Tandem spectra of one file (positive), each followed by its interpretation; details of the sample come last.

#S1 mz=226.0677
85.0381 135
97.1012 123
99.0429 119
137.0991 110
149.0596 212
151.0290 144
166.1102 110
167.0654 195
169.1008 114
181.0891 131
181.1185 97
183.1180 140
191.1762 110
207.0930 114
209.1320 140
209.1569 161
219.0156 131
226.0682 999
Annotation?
By mass alone: 85.0381 C3H5N2O+. Retention time: 1.2 min.

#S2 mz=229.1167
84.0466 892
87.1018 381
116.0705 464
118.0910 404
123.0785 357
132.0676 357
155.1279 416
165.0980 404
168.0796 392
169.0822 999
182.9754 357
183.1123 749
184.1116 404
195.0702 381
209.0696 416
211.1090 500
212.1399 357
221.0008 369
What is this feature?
The ion is C10H17N2O4+. A better scan would help confirm this. Some main peaks are unassigned, so the spectrum may be mixed. Retention time: 1.2 min.

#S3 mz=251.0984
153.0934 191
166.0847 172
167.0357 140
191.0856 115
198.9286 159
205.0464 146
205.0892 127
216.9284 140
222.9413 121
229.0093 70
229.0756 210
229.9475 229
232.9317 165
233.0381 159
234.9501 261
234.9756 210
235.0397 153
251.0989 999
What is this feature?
Ion formula probably C10H16N2NaO4+. Another ion of the same compound would help confirm this. Retention time: 1.2 min.

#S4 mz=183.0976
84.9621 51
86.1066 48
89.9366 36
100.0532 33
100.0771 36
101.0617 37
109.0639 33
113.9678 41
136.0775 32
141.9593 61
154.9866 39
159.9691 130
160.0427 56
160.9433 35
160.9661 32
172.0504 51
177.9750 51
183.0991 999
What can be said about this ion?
Reads as inorganic or metal-containing ion. A better scan would help confirm this. Retention time: 1.3 min.

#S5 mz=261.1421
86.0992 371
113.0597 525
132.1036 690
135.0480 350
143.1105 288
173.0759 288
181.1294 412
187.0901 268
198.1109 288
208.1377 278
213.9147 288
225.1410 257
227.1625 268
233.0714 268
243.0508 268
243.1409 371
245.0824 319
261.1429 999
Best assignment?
Ion formula probably C11H21N2O5+. A better scan would help confirm this. Some main peaks are unassigned, so the spectrum may be mixed. Retention time: 1.3 min.

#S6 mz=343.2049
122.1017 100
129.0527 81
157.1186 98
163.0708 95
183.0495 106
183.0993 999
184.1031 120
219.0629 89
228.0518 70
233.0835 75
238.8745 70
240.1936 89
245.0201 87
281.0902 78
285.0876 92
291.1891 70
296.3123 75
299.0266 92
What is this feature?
Ion formula probably C16H32NaO6+. A better scan would help confirm this. Retention time: 1.3 min.
Annotated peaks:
  129.0527: C4H10NaO3+
  183.0993: C8H16NaO3+

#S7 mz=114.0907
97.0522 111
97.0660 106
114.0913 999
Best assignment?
Ion formula probably C6H12NO+. Retention time: 1.3 min.

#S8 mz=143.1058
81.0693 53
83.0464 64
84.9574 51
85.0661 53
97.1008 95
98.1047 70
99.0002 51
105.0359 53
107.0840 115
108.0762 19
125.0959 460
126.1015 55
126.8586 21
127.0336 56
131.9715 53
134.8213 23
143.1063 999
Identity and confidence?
C8H15O2+; most likely C8H14O2 as [M+H]+. No structure assigned. A better scan would help confirm this. Retention time: 1.3 min.
Possible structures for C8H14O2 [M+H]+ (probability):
  CCCC1CCCC(=O)O1 (16%)
  4,6-dimethyloxepan-2-one, CC1COC(=O)CC(C)C1 (4%)
  4,4-dimethyloxepan-2-one, CC1(C)CCCOC(=O)C1 (3%)
  gamma-Octanolactone, CCCCC1CCC(=O)O1 (3%)
  not listed (74%)
Annotated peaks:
  81.0693: C6H9+ (C2H6O2 lost)
  85.0661: C5H9O+ (C3H6O lost)
  97.1008: C7H13+ (CH2O2 lost)
  107.0840: C8H11+ (2 H2O lost)
  125.0959: C8H13O+ (H2O lost)
  143.1063: C8H15O2+ (precursor)

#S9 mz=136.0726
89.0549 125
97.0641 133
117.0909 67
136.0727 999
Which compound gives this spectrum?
Ion formula probably C3H10N3O3+. A better scan would help confirm this. Retention time: 1.4 min.

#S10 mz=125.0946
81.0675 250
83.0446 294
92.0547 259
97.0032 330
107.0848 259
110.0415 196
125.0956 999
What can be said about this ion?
The ion is C8H13O+. A better scan would help confirm this. Retention time: 1.4 min.

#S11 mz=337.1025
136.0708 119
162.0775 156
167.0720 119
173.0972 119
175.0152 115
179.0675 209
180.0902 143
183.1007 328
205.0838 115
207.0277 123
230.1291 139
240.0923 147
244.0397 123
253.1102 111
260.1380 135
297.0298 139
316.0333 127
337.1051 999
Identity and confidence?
[M+Na]+ of C18H18O5, probably Diethylene glycol dibenzoate, O=C(OCCOCCOC(=O)c1ccccc1)c1ccccc1. Another ion of the same compound would help confirm this. Retention time: 1.4 min.
Annotated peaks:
  167.0720: C9H11O3+
  173.0972: C12H13O+
  179.0675: C8H12NaO3+
  337.1051: C18H18NaO5+ (precursor)

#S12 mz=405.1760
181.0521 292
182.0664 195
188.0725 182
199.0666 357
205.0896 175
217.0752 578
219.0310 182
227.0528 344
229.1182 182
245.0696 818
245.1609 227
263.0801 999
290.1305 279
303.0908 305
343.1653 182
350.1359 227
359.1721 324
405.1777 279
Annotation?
Neutral losses: CH2O2 to 359.1721. Tentative formulas, best first: C19H25N4O6+ (96% of fragment height). Retention time: 1.4 min.

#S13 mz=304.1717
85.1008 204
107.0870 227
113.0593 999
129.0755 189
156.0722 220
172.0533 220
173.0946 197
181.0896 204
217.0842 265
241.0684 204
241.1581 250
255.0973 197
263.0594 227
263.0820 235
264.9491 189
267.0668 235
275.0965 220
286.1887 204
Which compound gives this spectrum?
By mass alone: 107.0870 C8H11+, 85.1008 C6H13+. Tentative formulas, best first: C14H26NO6+ (38% of fragment height). Retention time: 1.5 min.

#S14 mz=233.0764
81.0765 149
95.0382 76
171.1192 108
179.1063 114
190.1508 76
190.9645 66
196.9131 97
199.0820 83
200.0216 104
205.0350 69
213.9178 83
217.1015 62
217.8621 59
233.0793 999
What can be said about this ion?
Ion formula probably C11H14NaO4+. Another ion of the same compound would help confirm this. Retention time: 1.6 min.

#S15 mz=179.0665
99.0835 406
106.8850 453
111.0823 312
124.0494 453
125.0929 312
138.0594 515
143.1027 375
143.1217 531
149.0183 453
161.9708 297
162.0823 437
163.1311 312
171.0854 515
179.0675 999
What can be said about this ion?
Ion formula probably C8H12NaO3+. Another ion of the same compound would help confirm this. Some main peaks are unassigned, so the spectrum may be mixed. Retention time: 1.6 min.

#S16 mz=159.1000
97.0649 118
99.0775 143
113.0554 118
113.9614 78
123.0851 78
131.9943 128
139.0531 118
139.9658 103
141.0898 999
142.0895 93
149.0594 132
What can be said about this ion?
C8H15O3+; most likely C8H14O3 as [M+H]+. No structure assigned. A better scan would help confirm this. Retention time: 1.7 min.
Annotated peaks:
  97.0649: C6H9O+ (C2H6O2 lost)
  141.0898: C8H13O2+ (H2O lost)

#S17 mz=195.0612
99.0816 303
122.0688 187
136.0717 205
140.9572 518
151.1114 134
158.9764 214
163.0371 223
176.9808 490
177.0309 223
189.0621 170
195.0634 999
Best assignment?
Ion formula probably C8H12NaO4+. A better scan would help confirm this. Retention time: 1.7 min.

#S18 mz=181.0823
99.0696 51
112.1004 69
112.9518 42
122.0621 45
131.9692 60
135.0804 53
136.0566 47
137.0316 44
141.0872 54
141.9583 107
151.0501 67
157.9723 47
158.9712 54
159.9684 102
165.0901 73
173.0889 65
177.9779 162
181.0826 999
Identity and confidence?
The ion is C8H14NaO3+. Another ion of the same compound would help confirm this. Retention time: 1.7 min.

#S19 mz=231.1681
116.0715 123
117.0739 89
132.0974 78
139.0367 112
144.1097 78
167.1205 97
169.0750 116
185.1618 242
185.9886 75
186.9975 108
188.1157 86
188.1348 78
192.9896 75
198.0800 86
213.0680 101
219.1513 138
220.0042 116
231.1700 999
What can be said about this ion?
Ion formula probably C11H23N2O3+. A better scan would help confirm this. Retention time: 1.7 min.

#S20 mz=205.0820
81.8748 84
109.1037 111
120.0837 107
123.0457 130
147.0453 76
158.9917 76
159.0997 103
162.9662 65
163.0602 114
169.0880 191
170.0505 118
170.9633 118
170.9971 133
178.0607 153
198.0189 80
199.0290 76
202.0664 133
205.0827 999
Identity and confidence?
The ion is C10H14NaO3+. Another ion of the same compound would help confirm this. Retention time: 1.9 min.

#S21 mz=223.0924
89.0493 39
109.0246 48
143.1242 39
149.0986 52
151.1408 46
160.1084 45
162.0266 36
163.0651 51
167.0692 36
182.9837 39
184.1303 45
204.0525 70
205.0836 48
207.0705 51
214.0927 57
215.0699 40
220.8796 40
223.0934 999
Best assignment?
Ion formula probably C10H16NaO4+. A better scan would help confirm this. Retention time: 1.9 min.

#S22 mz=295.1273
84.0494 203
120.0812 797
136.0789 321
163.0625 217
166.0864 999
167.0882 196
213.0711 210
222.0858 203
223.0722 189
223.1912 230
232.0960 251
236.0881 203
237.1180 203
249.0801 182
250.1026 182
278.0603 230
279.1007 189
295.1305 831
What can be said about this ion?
[M+H]+ of C14H18N2O5; a weak lead is Glutamylphenylalanine, NC(CCC(=O)NC(Cc1ccccc1)C(=O)O)C(=O)O or something close to it. Retention time: 1.9 min.

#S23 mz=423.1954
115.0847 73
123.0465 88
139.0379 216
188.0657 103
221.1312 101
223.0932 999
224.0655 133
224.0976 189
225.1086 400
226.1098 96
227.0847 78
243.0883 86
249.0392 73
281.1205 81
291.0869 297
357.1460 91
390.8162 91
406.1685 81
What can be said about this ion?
Ion formula probably C20H32NaO8+. A better scan would help confirm this. Retention time: 1.9 min.
Annotated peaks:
  223.0932: C10H16NaO4+
  225.1086: C10H18NaO4+
  243.0883: C11H15O6+
  249.0392: C10H10NaO6+
  291.0869: C13H16NaO6+

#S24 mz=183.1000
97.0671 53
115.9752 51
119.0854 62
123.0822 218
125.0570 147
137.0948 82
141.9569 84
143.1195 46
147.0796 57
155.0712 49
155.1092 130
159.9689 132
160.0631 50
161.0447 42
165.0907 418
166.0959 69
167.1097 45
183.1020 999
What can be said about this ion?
Ion formula probably C10H15O3+. Retention time: 2.0 min.
Annotated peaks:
  119.0854: C9H11+ (CH2O2 + H2O lost)
  123.0822: C8H11O+ (C2H4O2 lost)
  137.0948: C9H13O+ (CH2O2 lost)
  147.0796: C10H11O+ (2 H2O lost)
  155.0712: C8H11O3+ (C2H4 lost)
  165.0907: C10H13O2+ (H2O lost)
  183.1020: C10H15O3+ (precursor)

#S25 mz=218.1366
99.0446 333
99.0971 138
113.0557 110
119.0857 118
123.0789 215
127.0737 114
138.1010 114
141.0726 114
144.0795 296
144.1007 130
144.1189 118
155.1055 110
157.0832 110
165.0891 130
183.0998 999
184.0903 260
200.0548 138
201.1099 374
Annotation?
Ion formula probably C10H20NO4+. Retention time: 2.0 min.
Annotated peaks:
  99.0446: C5H7O2+
  119.0857: C9H11+ (CH9NO4 lost)
  123.0789: C8H11O+ (C2H9NO3 lost)
  127.0737: C7H11O2+ (C3H9NO2 lost)
  144.1007: C7H14NO2+ (C3H6O2 lost)
  155.1055: C9H15O2+ (CH5NO2 lost)
  183.0998: C10H15O3+ (H2O + NH3 lost)
  201.1099: C10H17O4+ (NH3 lost)

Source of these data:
Sample origin: Homo sapiens
Acquired on: maXis
Study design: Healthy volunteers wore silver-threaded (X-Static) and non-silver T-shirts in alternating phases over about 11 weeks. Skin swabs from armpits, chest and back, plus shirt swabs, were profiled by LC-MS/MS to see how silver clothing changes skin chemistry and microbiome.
This injection: time: Week 4; clinical group: healthy; method: reverse phase C18, positive ESI, Maxis Impact II; material: skin swab, lower back
Project: Lululemon clothes study
Accession: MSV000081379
